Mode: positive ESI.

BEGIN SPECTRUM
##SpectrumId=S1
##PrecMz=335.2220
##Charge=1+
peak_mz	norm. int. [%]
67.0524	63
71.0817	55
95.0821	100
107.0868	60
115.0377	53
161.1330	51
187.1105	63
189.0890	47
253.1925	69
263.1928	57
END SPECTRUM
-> Best ion formula, uncertain: C20H31O4+. Much of the strong signal is not assigned to this ion. RT = 802 s

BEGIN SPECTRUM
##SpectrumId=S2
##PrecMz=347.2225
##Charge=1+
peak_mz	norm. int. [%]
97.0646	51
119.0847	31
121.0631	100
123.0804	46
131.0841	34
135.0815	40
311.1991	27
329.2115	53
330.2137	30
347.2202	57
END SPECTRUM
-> Losses from the precursor: H2O to 329.2115. Small ions: 123.0804 C8H11O+, 97.0646 C6H9O+. RT = 804 s

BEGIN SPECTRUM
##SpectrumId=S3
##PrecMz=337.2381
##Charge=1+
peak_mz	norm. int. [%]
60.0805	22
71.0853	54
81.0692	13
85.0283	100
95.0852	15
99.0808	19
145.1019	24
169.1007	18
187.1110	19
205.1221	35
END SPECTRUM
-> Likely formula C20H32O4 ([M+H]+, ion C20H33O4+). RT = 821 s.
Ranked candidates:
- 13,14-dihydro-15-keto-PGF2alpha (LMFA03010027), CCCCCC(=O)CCC1C(O)CC(O)C1CC=CCCCC(=O)O as [M+H-H2O]+ (18%)
- CCCCCC(=O)CCC1CCC(=O)C1CC=CCCCC(=O)O as [M+H]+ (8%)
- CCCCCC(=O)CC1C(O)CC2CC(=CCCCC(=O)O)CC21 as [M+H]+ (6%)
- other (68%)
Annotated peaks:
- 71.0853 C5H11+
- 81.0692 C6H9+
- 85.0283 C4H5O2+
- 95.0852 C7H11+
- 99.0808 C6H11O+
- 145.1019 C11H13+
- 169.1007 C13H13+
- 205.1221 C13H17O2+

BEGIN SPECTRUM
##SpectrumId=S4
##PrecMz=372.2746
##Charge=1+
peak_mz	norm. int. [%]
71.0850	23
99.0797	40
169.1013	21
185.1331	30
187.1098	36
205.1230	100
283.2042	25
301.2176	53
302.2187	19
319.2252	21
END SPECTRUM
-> Small ions: 169.1013 C13H13+, 71.0850 C5H11+. RT = 826 s

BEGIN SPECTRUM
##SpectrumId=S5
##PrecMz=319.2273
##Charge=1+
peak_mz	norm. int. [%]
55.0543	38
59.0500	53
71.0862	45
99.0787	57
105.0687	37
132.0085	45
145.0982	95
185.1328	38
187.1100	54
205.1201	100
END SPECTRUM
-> The ion is C20H31O3+. Much of the strong signal is not assigned to this ion. RT = 827 s

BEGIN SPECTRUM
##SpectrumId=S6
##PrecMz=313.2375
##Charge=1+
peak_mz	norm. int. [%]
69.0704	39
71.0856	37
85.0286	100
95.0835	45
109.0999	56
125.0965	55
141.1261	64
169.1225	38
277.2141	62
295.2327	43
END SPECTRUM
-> Likely formula C18H32O4 ([M+H]+, ion C18H33O4+). RT = 828 s

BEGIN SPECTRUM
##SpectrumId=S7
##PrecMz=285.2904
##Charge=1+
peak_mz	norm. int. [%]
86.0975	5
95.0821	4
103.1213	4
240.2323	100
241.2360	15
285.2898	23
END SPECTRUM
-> Best ion formula, uncertain: C17H37N2O+. The call may need more than this one scan. RT = 829 s.
Ranked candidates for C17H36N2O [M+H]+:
- N-[3-(Dimethylamino)propyl]dodecanamide, CCCCCCCCCCCC(=O)NCCCN(C)C (50%)
- other (50%)
Annotated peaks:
- 240.2323 C15H30NO+ (C2H7N lost)
- 285.2898 precursor

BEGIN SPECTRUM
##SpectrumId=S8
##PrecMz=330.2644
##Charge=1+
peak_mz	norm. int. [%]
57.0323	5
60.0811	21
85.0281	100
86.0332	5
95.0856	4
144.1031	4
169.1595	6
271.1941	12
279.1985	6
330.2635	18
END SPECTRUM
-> A weak lead: CAR 11:0, C18H35NO4, [M+H]+. RT = 831 s.
Annotated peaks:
- 60.0811 C3H10N+
- 85.0281 C4H5O2+
- 169.1595 C11H21O+
- 330.2635 precursor

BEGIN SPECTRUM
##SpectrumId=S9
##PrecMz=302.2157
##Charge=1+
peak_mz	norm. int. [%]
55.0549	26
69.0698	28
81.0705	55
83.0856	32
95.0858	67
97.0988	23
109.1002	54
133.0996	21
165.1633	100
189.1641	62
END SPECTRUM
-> Best ion formula, uncertain: C16H32NO2S+. RT = 836 s.
Annotated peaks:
- 55.0549 C4H7+
- 69.0698 C5H9+
- 81.0705 C6H9+
- 83.0856 C6H11+
- 95.0858 C7H11+
- 109.1002 C8H13+
- 165.1633 C12H21+
- 189.1641 C14H21+

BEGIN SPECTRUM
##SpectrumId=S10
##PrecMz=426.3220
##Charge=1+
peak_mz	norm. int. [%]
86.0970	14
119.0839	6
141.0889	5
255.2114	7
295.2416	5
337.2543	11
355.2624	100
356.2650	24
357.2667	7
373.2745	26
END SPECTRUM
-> Tentatively cholic acid, CC(CCC(=O)O)C1CCC2C3C(O)CC4CC(O)CCC4(C)C3CC(O)C12C or a related isomer (C24H40O5, [M+NH4]+). Class: Steroids and steroid derivatives. RT = 838 s.
Annotated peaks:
- 295.2416 C22H31+
- 355.2624 C24H35O2+ (H9NO3 lost)
- 373.2745 C24H37O3+ (2 H2O + NH3 lost)

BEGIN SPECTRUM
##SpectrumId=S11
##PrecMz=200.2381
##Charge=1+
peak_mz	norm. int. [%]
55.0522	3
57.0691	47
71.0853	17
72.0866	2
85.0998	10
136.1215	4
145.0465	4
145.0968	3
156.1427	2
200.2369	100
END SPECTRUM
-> The ion is C13H30N+. Class: Organonitrogen compounds. This scan alone may not settle the call. RT = 839 s.
Annotated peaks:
- 57.0691 C4H9+
- 71.0853 C5H11+
- 200.2369 precursor

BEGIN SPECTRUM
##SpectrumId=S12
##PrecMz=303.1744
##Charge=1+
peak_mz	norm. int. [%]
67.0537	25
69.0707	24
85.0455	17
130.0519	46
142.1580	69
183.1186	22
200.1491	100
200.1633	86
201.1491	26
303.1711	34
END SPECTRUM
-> Small ions: 67.0537 C5H7+. RT = 841 s

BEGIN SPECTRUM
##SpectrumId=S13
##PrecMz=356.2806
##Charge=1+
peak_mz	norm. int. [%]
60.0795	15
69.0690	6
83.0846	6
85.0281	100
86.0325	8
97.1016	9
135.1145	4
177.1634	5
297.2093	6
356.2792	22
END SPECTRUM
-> Small ions: 97.1016 C7H13+, 85.0281 C4H5O2+. Possible markers: 85.0281 (the acylcarnitine marker). Ranked ion formulas (unconfirmed): C20H38NO4+ 0.45. RT = 845 s

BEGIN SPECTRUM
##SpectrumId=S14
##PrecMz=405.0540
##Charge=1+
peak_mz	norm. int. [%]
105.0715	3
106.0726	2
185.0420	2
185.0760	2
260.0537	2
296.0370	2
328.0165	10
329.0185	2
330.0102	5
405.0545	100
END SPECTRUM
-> Not annotated. RT = 847 s

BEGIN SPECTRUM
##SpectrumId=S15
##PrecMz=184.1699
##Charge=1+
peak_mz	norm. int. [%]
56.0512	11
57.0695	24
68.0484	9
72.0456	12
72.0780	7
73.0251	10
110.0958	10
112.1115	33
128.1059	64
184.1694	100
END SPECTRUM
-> Best ion formula, uncertain: C11H22NO+. The call may need more than this one scan. RT = 850 s.
Ranked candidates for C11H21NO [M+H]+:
- 3-(dibutylamino)prop-2-enal, CCCCN(C=CC=O)CCCC (11%)
- other (89%)
Annotated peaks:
- 57.0695 C4H9+
- 110.0958 C7H12N+ (C4H10O lost)
- 112.1115 C7H14N+ (C4H8O lost)
- 128.1059 C7H14NO+ (C4H8 lost)
- 184.1694 precursor

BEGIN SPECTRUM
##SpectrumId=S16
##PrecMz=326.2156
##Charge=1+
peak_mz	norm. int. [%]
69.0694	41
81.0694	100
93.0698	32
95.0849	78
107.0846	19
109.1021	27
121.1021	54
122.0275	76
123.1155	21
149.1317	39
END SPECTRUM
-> [M+H]+ of C18H31NO2S; best candidate, uncertain: S-farnesylcysteine, CC(C)=CCCC(C)=CCCC(C)=CCSCC(N)C(=O)O. Class: Prenol lipids. RT = 850 s.
Ranked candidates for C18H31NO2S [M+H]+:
- S-farnesylcysteine, CC(C)=CCCC(C)=CCCC(C)=CCSCC(N)C(=O)O (67%)
- CC(C)=CCCC(C)=CCCC(C)=CCNC(CS)C(=O)O (8%)
- other (25%)
Annotated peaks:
- 69.0694 C5H9+
- 81.0694 C6H9+
- 93.0698 C7H9+
- 95.0849 C7H11+
- 107.0846 C8H11+
- 109.1021 C8H13+
- 121.1021 C9H13+
- 122.0275 C3H8NO2S+
- 149.1317 C11H17+

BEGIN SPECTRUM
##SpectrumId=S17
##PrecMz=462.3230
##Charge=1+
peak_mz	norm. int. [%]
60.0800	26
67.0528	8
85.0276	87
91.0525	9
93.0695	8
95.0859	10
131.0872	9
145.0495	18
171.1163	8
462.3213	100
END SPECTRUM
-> A weak lead: CAR 20:5;O, C27H43NO5, [M+H]+. RT = 854 s.
Annotated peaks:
- 60.0800 C3H10N+
- 85.0276 C4H5O2+
- 93.0695 C7H9+
- 95.0859 C7H11+
- 145.0495 C6H9O4+
- 171.1163 C13H15+
- 462.3213 precursor

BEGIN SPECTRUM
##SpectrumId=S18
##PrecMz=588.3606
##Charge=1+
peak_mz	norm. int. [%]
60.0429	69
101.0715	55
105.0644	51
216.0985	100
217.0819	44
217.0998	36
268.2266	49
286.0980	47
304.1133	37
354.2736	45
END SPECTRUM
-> Small ions: 101.0715 C4H9N2O+. RT = 854 s

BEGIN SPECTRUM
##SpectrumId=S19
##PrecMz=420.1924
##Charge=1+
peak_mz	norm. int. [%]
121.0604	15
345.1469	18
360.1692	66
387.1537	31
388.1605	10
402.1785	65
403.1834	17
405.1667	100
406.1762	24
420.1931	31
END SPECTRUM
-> Likely formula C24H25N3O4 ([M+H]+, ion C24H26N3O4+). RT = 855 s.
Annotated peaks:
- 121.0604 C3H9N2O3+
- 360.1692 C22H22N3O2+ (C2H4O2 lost)
- 405.1667 C23H23N3O4+•
- 406.1762 C23H24N3O4+ (CH2 lost)
- 420.1931 precursor

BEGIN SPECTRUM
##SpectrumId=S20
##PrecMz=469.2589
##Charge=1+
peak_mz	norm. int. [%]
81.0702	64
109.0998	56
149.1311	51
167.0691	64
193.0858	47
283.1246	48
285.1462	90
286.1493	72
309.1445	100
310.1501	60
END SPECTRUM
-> Small ions: 81.0702 C6H9+. RT = 856 s

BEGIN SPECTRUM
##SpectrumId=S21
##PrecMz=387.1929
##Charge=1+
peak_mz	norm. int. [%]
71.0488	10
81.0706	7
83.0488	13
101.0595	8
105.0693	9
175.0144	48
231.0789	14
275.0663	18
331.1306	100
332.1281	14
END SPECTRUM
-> Small ions: 105.0693 C8H9+, 101.0595 C5H9O2+, 83.0488 C5H7O+, 71.0488 C4H7O+. RT = 859 s

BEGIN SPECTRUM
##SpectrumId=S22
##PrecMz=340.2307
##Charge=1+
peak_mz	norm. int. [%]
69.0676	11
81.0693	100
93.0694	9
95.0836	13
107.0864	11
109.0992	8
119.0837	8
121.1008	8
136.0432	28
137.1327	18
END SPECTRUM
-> [M+H]+ of C19H33NO2S, probably S-[(2E,6E)-farnesyl]-cysteine methyl ester, COC(=O)C(N)CSCC=C(C)CCC=C(C)CCC=C(C)C. Class: Prenol lipids. RT = 861 s.
Ranked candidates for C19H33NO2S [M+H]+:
- S-[(2E,6E)-farnesyl]-cysteine methyl ester, COC(=O)C(N)CSCC=C(C)CCC=C(C)CCC=C(C)C (73%)
- other (27%)
Annotated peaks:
- 81.0693 C6H9+
- 93.0694 C7H9+
- 107.0864 C8H11+
- 121.1008 C9H13+
- 136.0432 C4H10NO2S+
- 137.1327 C10H17+

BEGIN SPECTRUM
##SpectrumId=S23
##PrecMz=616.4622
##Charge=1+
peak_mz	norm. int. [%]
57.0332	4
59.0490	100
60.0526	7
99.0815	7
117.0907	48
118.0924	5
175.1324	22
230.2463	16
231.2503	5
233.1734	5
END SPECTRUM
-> [M+NH4]+ of C30H62O11, probably PPG (10), CC(O)COC(C)COC(C)COC(C)COC(C)COC(C)COC(C)COC(C)COC(C)COC(C)CO. RT = 861 s.
Ranked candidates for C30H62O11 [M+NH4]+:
- PPG (10), CC(O)COC(C)COC(C)COC(C)COC(C)COC(C)COC(C)COC(C)COC(C)COC(C)CO (79%)
- CC(O)COC(C)COC(C)COC(C)COC(C)COCC(C)OCC(C)OCC(C)OCC(C)OCC(C)O (6%)
- other (15%)
Annotated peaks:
- 57.0332 C3H5O+
- 59.0490 C3H7O+
- 117.0907 C6H13O2+
- 175.1324 C9H19O3+

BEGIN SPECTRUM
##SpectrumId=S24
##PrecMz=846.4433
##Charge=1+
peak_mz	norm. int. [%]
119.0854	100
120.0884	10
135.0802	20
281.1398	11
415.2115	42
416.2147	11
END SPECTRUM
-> Small ions: 135.0802 C9H11O+, 119.0854 C9H11+. RT = 862 s

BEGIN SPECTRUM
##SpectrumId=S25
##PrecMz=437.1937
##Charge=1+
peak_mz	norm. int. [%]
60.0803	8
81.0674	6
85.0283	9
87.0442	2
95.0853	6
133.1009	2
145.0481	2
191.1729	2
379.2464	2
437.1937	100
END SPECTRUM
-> [M+Na]+ of C24H30O6; best candidate, uncertain: Eplerenone, COC(=O)C1CC2=CC(=O)CCC2(C)C23OC2CC2(C)C(CCC24CCC(=O)O4)C13. RT = 862 s.
Ranked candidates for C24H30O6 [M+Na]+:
- Eplerenone, COC(=O)C1CC2=CC(=O)CCC2(C)C23OC2CC2(C)C(CCC24CCC(=O)O4)C13 (58%)
- other (42%)
Annotated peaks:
- 85.0283 C4H5O2+
- 87.0442 C4H7O2+
- 95.0853 C7H11+
- 133.1009 C10H13+
- 437.1937 precursor

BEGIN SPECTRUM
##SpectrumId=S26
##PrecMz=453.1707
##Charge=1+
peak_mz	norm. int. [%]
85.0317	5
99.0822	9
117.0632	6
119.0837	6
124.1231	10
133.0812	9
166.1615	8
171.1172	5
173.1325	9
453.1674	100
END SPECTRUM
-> Small ions: 173.1325 C13H17+, 171.1172 C13H15+. RT = 863 s

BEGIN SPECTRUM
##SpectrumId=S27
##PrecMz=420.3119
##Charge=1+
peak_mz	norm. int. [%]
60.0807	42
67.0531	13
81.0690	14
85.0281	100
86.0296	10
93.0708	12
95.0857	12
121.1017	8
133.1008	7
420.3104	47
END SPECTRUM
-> A weak lead: CAR 18:4, C25H41NO4, [M+H]+. RT = 865 s.
Annotated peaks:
- 60.0807 C3H10N+
- 81.0690 C6H9+
- 85.0281 C4H5O2+
- 95.0857 C7H11+
- 121.1017 C9H13+
- 133.1008 C10H13+
- 420.3104 precursor

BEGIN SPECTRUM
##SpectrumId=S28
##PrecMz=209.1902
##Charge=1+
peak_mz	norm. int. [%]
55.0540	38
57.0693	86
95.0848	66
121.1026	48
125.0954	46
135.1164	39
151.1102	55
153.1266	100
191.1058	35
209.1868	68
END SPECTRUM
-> Losses from the precursor: C4H8 to 153.1266. Small ions: 135.1164 C10H15+, 95.0848 C7H11+, 57.0693 C4H9+, 55.0540 C4H7+. RT = 865 s

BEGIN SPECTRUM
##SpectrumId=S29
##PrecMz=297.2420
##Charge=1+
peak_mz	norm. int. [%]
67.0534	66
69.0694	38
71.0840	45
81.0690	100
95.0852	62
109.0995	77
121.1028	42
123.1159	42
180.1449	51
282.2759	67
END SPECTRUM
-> Best ion formula, uncertain: C18H33O3+. Much of the strong signal is not assigned to this ion. RT = 867 s

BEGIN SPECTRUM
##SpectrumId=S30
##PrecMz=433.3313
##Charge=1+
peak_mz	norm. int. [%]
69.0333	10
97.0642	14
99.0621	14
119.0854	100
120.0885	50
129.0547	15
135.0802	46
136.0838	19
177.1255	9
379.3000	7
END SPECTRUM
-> Best ion formula, uncertain: C27H45O4+. RT = 868 s.
Annotated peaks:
- 69.0333 C4H5O+
- 97.0642 C6H9O+
- 119.0854 C9H11+
- 129.0547 C6H9O3+
- 135.0802 C9H11O+
- 379.3000 C27H39O+ (3 H2O lost)

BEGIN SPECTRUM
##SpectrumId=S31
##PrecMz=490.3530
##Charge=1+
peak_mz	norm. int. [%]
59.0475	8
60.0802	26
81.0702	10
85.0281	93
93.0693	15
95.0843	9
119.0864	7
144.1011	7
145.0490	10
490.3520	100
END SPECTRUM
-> A weak lead: CAR 22:5;O, C29H47NO5, [M+H]+. RT = 872 s.
Annotated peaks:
- 60.0802 C3H10N+
- 81.0702 C6H9+
- 85.0281 C4H5O2+
- 93.0693 C7H9+
- 119.0864 C9H11+
- 144.1011 C7H14NO2+
- 145.0490 C6H9O4+
- 490.3520 precursor

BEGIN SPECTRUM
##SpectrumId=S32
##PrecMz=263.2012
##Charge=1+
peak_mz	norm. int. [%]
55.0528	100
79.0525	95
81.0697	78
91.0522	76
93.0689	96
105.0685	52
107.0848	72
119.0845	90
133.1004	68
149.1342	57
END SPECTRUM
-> Best ion formula, uncertain: C17H27O2+. The call may need more than this one scan. RT = 872 s

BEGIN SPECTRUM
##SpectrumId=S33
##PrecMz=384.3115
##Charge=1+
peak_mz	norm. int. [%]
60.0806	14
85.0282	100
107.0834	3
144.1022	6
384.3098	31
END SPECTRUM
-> Ranked ion formulas (unconfirmed): C22H42NO4+ 0.76. The first would be C22H41NO4 as [M+H]+. Under C22H42NO4+: assigned ions: 144.1022 C7H14NO2+, 85.0282 C4H5O2+, 60.0806 C3H10N+. RT = 873 s

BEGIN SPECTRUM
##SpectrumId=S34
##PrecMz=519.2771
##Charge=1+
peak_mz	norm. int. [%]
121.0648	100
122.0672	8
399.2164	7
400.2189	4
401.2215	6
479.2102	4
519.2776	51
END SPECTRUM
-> Best ion formula, uncertain: C30H36FN4O3+. RT = 874 s.
Annotated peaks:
- 399.2164 C25H27N4O+
- 519.2776 precursor

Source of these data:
Acquired on: 6545 Q-TOF LC/MS
Sample metadata: run type: pooled QC
Data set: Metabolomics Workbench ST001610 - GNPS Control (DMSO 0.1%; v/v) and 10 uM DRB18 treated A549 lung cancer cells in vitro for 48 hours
